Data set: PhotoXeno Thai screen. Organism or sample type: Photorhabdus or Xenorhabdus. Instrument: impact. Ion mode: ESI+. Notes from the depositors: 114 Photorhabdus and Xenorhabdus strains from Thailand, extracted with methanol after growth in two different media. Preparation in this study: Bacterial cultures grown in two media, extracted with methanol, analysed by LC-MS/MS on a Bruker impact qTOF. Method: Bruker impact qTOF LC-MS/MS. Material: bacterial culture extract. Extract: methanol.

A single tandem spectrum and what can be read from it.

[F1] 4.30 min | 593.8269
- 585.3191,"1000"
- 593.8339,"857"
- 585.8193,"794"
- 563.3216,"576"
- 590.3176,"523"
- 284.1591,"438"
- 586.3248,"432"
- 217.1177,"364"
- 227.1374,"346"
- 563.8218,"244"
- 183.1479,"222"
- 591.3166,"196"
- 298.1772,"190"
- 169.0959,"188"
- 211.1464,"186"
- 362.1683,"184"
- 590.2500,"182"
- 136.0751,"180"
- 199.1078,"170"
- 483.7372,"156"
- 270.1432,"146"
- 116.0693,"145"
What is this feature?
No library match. No formula scored well. Neutral losses: CH2O to 563.8218. Fragments with one fitting formula: 116.0693 C5H10NO2+.
